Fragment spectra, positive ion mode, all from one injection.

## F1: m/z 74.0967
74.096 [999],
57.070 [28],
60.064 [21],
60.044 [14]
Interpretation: Composition C4H12N+; not identified further.

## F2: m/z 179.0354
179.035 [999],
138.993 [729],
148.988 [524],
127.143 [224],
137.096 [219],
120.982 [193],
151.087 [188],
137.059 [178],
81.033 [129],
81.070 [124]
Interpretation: Low-mass fragments fit 81.070 C6H9+.

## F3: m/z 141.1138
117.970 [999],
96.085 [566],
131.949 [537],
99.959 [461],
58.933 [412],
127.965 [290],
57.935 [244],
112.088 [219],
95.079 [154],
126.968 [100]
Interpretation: Tentative composition C6H13N4+.

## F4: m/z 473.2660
217.092 [999],
189.092 [740] = C12H13O2+,
355.213 [653] = C20H27N4O2+,
59.060 [607] = C2H7N2+,
104.107 [341] = C5H14NO+
Interpretation: Tentative composition C27H33N6O2+. (p = 0.51).

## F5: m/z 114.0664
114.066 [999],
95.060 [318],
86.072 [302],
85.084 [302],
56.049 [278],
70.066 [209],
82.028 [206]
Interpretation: Likely formula C4H7N3O ([M+H]+, ion C4H8N3O+).

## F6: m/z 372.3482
283.263 [999] = C18H35O2+ loss of C4H11NO,
89.060 [428],
90.063 [116],
356.072 [93],
120.090 [89],
282.280 [68] = C18H36NO+ loss of C4H10O2,
159.104 [63],
107.085 [54] = C8H11+,
219.179 [41]
Interpretation: Tentative composition C22H46NO3+. (p = 0.89).

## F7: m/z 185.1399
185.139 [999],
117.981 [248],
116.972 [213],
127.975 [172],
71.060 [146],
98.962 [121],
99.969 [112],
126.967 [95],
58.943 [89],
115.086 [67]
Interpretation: Low-mass fragments fit 115.086 C5H11N2O+, 71.060 C3H7N2+.

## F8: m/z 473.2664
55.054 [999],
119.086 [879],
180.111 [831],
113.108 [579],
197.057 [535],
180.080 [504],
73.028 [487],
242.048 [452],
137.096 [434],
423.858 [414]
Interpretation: Low-mass fragments fit 137.096 C9H13O+, 119.086 C9H11+, 113.108 C6H13N2+, 73.028 C3H5O2+, 55.054 C4H7+.

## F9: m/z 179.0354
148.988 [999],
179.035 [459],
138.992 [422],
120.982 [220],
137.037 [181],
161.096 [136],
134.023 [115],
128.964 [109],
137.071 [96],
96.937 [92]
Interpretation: Reads as iron adduct ion (FeC3H13N3O2+). (p = 0.69).

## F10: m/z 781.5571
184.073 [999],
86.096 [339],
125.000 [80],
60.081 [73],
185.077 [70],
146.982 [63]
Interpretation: Low-mass fragments fit 86.096 C5H12N+, 60.081 C3H10N+.

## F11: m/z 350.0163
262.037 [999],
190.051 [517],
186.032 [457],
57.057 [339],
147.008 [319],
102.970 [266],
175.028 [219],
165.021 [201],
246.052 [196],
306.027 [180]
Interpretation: Precursor loses CO2 to 306.027.

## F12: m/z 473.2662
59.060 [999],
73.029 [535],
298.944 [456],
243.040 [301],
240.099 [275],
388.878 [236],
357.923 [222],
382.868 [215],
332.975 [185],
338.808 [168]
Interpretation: Low-mass fragments fit 73.029 C3H5O2+, 59.060 C2H7N2+.

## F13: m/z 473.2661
59.061 [999] = C2H7N2+,
292.094 [687],
60.064 [291],
184.074 [288] = C10H8N4+•,
70.029 [190] = C3H4NO+
Interpretation: Tentative composition C27H33N6O2+. (p = 0.54).

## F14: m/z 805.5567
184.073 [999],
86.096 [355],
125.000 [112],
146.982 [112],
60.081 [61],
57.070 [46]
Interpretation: Low-mass fragments fit 86.096 C5H12N+, 60.081 C3H10N+.

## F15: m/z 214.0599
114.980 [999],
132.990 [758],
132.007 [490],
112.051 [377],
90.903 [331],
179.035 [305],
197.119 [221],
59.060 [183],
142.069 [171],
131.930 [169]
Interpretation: Low-mass fragments fit 112.051 C4H6N3O+, 59.060 C2H7N2+.

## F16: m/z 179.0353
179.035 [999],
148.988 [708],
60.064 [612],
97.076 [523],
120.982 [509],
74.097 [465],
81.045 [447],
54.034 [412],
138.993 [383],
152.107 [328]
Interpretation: Unassigned.

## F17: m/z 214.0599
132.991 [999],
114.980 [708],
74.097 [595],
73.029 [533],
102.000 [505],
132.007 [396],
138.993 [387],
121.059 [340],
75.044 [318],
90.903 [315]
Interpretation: Low-mass fragments fit 75.044 C3H7O2+, 73.029 C3H5O2+.

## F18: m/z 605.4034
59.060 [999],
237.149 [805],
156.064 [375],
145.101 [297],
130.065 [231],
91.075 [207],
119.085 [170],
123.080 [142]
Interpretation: Low-mass fragments fit 145.101 C11H13+, 130.065 C9H8N+, 123.080 C8H11O+, 119.085 C9H11+, 91.075 C4H11O2+, 59.060 C2H7N2+. Often a marker: 130.065 (indole methylene); isomers are possible. Ranked ion formulas (unconfirmed): C31H53N6O6+, score 0.10.

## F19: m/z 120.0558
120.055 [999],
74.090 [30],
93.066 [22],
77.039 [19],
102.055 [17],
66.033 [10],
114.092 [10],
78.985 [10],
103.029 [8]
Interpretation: Tentative composition C6H6N3+.

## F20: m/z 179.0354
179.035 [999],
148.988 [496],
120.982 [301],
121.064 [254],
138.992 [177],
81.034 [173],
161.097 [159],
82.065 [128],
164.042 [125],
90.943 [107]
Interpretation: Unassigned.

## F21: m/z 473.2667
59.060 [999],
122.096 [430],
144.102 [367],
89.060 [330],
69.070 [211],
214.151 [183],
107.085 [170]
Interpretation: Low-mass fragments fit 144.102 C7H14NO2+, 122.096 C8H12N+, 107.085 C8H11+, 89.060 C4H9O2+, 69.070 C5H9+, 59.060 C2H7N2+. Often a marker: 89.060 (polyethylene glycol unit); isomers are possible. Ranked ion formulas (unconfirmed): C26H37N2O6+, score 0.13.

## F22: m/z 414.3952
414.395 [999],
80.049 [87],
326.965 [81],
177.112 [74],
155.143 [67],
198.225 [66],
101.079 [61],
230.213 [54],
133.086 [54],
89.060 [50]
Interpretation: Low-mass fragments fit 155.143 C10H19O+, 133.086 C6H13O3+, 89.060 C4H9O2+, 80.049 C5H6N+. Often a marker: 133.086 (polyethylene glycol unit), 89.060 (polyethylene glycol unit); isomers are possible.

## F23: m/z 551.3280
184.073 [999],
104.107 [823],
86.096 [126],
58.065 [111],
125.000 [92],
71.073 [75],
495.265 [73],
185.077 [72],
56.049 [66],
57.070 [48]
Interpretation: Low-mass fragments fit 104.107 C5H14NO+, 86.096 C5H12N+, 58.065 C3H8N+, 56.049 C3H6N+. Often a marker: 104.107 (choline); isomers are possible.

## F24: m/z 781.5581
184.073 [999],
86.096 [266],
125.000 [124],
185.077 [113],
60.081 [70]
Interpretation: Low-mass fragments fit 86.096 C5H12N+, 60.081 C3H10N+.

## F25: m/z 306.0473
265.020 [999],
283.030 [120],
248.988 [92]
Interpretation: Ranked ion formulas (unconfirmed): C14H13ClN3OS+, score 0.26; C10H12NO10+, score 0.12.

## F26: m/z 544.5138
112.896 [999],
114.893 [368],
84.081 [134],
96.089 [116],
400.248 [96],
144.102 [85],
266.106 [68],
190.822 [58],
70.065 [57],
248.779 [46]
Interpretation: Low-mass fragments fit 144.102 C7H14NO2+, 84.081 C5H10N+, 70.065 C4H8N+.

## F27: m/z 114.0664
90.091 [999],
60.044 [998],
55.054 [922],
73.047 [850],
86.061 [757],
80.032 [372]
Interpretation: Likely formula C4H7N3O ([M+H]+, ion C4H8N3O+).

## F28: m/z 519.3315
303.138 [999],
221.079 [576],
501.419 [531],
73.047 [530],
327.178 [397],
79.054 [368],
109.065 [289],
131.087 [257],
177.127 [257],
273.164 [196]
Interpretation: Low-mass fragments fit 109.065 C7H9O+, 79.054 C6H7+.

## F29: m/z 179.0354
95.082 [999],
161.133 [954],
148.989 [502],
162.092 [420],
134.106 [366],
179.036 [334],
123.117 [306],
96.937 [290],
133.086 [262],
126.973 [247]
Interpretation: Unassigned.

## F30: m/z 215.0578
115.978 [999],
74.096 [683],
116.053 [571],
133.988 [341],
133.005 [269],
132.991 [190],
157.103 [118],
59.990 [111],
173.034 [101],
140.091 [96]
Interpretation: No annotation.
